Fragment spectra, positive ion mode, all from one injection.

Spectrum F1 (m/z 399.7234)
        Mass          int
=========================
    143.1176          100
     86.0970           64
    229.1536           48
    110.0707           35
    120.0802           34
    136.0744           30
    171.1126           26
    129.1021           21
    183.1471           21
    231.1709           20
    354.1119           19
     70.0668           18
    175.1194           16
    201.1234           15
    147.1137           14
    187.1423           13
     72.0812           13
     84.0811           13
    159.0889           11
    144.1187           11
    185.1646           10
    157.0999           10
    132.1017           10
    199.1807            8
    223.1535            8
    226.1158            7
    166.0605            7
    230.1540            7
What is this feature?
Small ions: 171.1126 C8H15N2O2+, 143.1176 C7H15N2O+, 132.1017 C6H14NO2+, 110.0707 C5H8N3+, 84.0811 C5H10N+, 72.0812 C4H10N+. Commonly read as 110.0707 (histidine immonium), though other structures fit. tR 3.4 min.

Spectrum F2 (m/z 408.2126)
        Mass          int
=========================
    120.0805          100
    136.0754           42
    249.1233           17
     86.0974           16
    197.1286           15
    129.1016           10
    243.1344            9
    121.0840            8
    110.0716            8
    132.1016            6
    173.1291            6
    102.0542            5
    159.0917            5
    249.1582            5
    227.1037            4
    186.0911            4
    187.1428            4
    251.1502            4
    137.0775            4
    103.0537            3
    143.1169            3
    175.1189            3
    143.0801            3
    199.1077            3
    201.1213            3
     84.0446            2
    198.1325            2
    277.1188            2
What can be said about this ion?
Ion C20H30N3O6+, likely [M+H]+ of C20H29N3O6; structure open. tR 3.4 min.
Annotated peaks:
  102.0542 C4H8NO2+
  110.0716 C5H8N3+
  132.1016 C6H14NO2+
  159.0917 C10H11N2+
  173.1291 C8H17N2O2+
  197.1286 C10H17N2O2+
  243.1344 C11H19N2O4+
  249.1233 C13H17N2O3+

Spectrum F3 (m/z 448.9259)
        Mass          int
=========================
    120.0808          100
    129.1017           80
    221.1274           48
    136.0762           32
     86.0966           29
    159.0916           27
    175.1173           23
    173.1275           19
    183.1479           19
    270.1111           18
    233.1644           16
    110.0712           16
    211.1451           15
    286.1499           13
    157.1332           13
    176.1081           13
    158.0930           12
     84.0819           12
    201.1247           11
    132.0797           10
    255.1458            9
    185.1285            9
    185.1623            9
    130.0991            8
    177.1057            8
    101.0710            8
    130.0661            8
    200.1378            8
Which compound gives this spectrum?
Small ions: 159.0916 C10H11N2+, 157.1332 C8H17N2O+, 110.0712 C5H8N3+, 101.0710 C4H9N2O+, 86.0966 C5H12N+. Commonly read as 159.0916 (tryptophan immonium), 110.0712 (histidine immonium), 86.0966 (leucine or isoleucine immonium), though other structures fit. tR 3.4 min.

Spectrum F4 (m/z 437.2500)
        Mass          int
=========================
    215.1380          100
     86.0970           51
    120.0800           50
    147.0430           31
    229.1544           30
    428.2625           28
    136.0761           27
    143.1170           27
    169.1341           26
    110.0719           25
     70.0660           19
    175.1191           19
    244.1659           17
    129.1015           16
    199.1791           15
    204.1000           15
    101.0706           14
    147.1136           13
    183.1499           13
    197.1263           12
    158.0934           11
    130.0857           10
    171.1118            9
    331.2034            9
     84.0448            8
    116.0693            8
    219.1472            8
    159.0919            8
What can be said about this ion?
Small ions: 159.0919 C10H11N2+, 101.0706 C4H9N2O+, 84.0448 C4H6NO+. tR 3.4 min.

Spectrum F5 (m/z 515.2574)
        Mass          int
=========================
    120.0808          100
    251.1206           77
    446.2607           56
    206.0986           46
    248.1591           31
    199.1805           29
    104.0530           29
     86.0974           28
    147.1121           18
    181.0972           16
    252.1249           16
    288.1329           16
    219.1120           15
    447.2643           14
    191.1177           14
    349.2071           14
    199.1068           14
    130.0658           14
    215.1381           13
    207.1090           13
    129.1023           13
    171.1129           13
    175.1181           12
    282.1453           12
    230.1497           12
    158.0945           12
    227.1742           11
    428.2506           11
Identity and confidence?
Small ions: 171.1129 C8H15N2O2+. tR 3.4 min.

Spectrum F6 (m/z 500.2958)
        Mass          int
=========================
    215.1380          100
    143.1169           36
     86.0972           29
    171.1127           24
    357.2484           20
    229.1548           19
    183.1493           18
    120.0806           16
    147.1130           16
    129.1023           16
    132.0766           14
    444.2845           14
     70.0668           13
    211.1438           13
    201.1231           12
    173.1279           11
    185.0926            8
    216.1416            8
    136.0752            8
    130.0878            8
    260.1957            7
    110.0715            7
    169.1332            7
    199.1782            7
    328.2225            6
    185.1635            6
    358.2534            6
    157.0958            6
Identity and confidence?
Small ions: 173.1279 C8H17N2O2+, 171.1127 C8H15N2O2+, 169.1332 C9H17N2O+. tR 3.4 min.

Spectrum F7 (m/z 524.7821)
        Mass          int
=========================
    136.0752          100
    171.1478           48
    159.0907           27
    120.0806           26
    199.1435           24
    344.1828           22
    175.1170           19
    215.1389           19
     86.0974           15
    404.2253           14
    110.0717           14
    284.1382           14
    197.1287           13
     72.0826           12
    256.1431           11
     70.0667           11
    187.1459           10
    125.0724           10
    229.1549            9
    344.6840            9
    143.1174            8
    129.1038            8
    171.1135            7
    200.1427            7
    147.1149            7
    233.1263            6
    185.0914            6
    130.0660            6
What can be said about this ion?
Small ions: 143.1174 C7H15N2O+. tR 3.4 min.

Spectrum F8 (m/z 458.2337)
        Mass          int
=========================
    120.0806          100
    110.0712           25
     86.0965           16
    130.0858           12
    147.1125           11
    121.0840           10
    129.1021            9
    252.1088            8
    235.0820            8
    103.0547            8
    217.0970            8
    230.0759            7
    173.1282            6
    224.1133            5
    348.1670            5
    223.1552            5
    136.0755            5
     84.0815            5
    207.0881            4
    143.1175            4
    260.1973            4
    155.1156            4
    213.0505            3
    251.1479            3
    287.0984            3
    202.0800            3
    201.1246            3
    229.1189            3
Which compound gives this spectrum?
Small ions: 173.1282 C8H17N2O2+, 130.0858 C6H12NO2+, 110.0712 C5H8N3+, 103.0547 C8H7+, 86.0965 C5H12N+. Commonly read as 110.0712 (histidine immonium), though other structures fit. tR 3.5 min.

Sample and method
Species: Mus musculus
MS platform: impact
Sample: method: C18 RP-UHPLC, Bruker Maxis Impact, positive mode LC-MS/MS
